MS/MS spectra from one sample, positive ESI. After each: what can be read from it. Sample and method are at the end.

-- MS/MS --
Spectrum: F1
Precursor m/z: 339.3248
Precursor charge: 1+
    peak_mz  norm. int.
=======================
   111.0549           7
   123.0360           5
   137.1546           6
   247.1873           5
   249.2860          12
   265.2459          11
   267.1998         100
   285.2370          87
The ion is C22H43O2+. This scan alone may not settle the call. Much of the strong signal is not assigned to this ion. RT = 39.6 min

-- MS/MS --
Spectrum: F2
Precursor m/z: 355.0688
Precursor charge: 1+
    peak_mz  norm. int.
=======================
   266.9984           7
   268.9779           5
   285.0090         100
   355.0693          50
Reads as siloxane background ion. RT = 39.7 min

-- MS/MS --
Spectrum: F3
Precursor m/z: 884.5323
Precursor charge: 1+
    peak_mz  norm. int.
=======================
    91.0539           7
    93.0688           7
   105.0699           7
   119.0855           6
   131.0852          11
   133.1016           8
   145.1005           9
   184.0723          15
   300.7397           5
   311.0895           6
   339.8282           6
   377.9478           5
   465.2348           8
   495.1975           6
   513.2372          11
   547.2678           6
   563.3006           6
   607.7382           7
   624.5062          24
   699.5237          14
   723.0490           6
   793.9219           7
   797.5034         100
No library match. Formula: undetermined. Small ions: 145.1005 C11H13+, 133.1016 C10H13+, 131.0852 C10H11+, 119.0855 C9H11+, 105.0699 C8H9+, 91.0539 C7H7+. RT = 39.8 min

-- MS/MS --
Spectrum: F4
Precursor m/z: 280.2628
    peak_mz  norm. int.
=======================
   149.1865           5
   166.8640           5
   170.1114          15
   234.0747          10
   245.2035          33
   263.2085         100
The ion is C18H34NO+. This scan alone may not settle the call. Much of the strong signal is not assigned to this ion. RT = 39.9 min

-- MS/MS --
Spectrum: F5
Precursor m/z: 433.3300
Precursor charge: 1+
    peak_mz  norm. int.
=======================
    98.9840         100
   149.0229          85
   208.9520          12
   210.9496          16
Ion formula probably C27H45O4+. Much of the strong signal is not assigned to this ion. RT = 40.1 min

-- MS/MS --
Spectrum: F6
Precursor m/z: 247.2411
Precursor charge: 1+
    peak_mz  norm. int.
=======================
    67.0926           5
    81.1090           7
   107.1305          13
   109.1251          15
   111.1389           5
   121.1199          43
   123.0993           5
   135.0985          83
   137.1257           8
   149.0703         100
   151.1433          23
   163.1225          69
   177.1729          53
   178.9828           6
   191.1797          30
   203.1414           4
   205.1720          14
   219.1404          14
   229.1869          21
The ion is C18H31+. This scan alone may not settle the call. Much of the strong signal is not assigned to this ion. RT = 40.4 min

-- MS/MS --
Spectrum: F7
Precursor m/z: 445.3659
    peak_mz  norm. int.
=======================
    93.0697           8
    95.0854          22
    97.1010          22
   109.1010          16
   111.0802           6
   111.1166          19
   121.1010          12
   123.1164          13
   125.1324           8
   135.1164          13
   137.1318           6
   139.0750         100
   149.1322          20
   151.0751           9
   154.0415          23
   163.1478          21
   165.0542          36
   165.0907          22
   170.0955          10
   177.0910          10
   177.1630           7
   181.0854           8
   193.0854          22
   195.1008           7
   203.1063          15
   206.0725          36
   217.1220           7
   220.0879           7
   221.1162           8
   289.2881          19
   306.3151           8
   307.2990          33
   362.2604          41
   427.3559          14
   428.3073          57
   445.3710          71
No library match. Formula: undetermined. Neutral losses: H2O to 427.3559. Small ions: 170.0955 C12H12N+, 163.1478 C12H19+, 149.1322 C11H17+, 137.1318 C10H17+, 135.1164 C10H15+, 125.1324 C9H17+, 123.1164 C9H15+, 121.1010 C9H13+, 111.1166 C8H15+, 111.0802 C7H11O+, 109.1010 C8H13+, 97.1010 C7H13+, 95.0854 C7H11+, 93.0697 C7H9+. RT = 40.5 min

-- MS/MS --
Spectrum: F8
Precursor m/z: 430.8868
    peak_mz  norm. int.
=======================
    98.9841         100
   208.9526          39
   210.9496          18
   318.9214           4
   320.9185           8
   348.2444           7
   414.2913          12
Reads as inorganic or metal-containing ion. This scan alone may not settle the call. RT = 40.5 min

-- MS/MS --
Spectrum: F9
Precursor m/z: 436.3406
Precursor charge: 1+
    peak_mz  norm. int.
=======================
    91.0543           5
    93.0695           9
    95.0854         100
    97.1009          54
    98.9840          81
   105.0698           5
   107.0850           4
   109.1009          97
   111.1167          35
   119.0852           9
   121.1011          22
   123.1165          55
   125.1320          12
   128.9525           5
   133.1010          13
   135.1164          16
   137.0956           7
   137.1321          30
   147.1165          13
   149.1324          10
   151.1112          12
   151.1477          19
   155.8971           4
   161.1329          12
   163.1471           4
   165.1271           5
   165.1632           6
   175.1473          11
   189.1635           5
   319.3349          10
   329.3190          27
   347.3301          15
Ion formula probably C26H46NO4+. This scan alone may not settle the call. RT = 40.6 min.
Fragment ions: 347.3301: C24H43O+ loss of C2H3NO3 | 329.3190: C24H41+ | 319.3349: C23H43+ | 189.1635: C14H21+ | 175.1473: C13H19+ | 165.1632: C12H21+ | 165.1271: C11H17O+ | 163.1471: C12H19+ | 161.1329: C12H17+ | 151.1477: C11H19+ | 151.1112: C10H15O+ | 149.1324: C11H17+ | 147.1165: C11H15+ | 137.1321: C10H17+ | 137.0956: C9H13O+ | 135.1164: C10H15+ | 133.1010: C10H13+ | 125.1320: C9H17+ | 123.1165: C9H15+ | 121.1011: C9H13+ | 119.0852: C9H11+ | 111.1167: C8H15+ | 109.1009: C8H13+ | 107.0850: C8H11+ | 105.0698: C8H9+ | 97.1009: C7H13+ | 95.0854: C7H11+ | 93.0695: C7H9+ | 91.0543: C7H7+
Possible structures for C26H42O4 [M+NH4]+ (probability): Maxacalcitol, C=C1C(=CC=C2CCCC3(C)C2CCC3C(C)OCCC(C)(C)O)CC(O)CC1O 0.21 | not listed 0.79

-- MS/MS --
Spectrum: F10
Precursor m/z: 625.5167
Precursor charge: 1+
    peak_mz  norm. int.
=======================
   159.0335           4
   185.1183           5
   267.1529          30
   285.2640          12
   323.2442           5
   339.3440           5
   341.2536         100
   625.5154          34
The ion is C41H69O4+. This scan alone may not settle the call. Much of the strong signal is not assigned to this ion. RT = 40.8 min

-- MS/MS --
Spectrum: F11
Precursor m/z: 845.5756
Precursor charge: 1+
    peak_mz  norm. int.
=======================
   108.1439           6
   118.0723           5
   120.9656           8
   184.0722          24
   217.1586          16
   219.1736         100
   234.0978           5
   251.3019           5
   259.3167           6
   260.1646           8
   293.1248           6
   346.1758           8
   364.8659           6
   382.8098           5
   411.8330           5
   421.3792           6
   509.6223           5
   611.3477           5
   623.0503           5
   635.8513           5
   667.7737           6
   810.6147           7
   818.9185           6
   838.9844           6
Tentatively the lipid PC 40:9 (C48H78NO8P, [M+NH4]+). This scan alone may not settle the call. RT = 40.9 min.
Fragment ions: 346.1758: C16H29NO5P+ | 293.1248: C11H22N2O5P+ | 260.1646: C16H22NO2+ | 219.1736: C15H23O+ | 217.1586: C15H21O+ | 184.0722: C5H15NO4P+

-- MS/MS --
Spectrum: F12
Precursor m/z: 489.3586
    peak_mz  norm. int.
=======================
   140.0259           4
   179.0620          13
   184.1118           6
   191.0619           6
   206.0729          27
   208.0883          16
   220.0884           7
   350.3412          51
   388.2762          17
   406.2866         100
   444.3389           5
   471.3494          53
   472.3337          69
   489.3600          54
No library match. Tentative formulas, best first: C30H50ClN2O+, score 0.27. Neutral losses: NH3 to 472.3337, H2O to 471.3494. RT = 41.2 min

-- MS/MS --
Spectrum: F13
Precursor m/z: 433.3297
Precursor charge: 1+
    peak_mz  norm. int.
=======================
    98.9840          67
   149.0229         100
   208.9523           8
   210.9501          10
Ion formula probably C27H45O4+. RT = 41.2 min.
Fragment ions: 149.0229: C8H5O3+
Possible structures for C27H44O4 [M+H]+ (probability): 2-O-decyl 1-O-nonyl benzene-1,2-dicarboxylate, CCCCCCCCCCOC(=O)c1ccccc1C(=O)OCCCCCCCCC 0.16 | not listed 0.84

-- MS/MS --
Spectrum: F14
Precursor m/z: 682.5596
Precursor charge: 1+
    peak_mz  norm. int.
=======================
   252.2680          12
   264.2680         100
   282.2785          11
Probably HexCer 34:1;O2, C40H77NO8, as [M+H-H2O]+. RT = 41.4 min.
Fragment ions: 282.2785: C18H36NO+ | 264.2680: C18H34N+ | 252.2680: C17H34N+

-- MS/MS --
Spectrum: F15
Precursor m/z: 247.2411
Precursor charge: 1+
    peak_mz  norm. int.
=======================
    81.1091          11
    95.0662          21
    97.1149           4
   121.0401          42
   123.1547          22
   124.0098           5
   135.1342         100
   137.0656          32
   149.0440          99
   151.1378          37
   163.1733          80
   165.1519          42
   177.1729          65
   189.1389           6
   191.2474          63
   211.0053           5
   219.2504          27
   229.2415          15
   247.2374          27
The ion is C18H31+. This scan alone may not settle the call. Much of the strong signal is not assigned to this ion. RT = 41.6 min

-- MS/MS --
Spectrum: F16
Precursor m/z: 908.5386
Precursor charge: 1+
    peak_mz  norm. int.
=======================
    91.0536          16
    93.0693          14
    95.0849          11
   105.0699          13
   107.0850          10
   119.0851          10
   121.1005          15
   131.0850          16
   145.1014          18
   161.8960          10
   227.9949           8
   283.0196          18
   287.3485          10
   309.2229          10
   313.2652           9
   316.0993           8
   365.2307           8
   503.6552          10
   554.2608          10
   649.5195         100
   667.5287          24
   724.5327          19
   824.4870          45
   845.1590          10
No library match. Formula: undetermined. Small ions: 145.1014 C11H13+, 131.0850 C10H11+, 121.1005 C9H13+, 119.0851 C9H11+, 107.0850 C8H11+, 105.0699 C8H9+, 95.0849 C7H11+, 93.0693 C7H9+, 91.0536 C7H7+. Commonly read as 91.0536 (benzyl or tropylium), though other structures fit. RT = 41.8 min

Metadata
Organism or sample type: Mus musculus
Mass spectrometer: LTQ Orbitrap Velos
Study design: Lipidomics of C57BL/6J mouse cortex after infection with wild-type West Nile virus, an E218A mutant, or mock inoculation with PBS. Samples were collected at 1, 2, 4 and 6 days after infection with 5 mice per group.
Sample: material: brain cortex; treatment: mock (PBS); method: LC-MS/MS lipidomics, positive mode, C18 150 mm; extract: MPLEx chloroform/methanol, lipid phase; time: 6 days; strain: C57BL/6J
Dataset: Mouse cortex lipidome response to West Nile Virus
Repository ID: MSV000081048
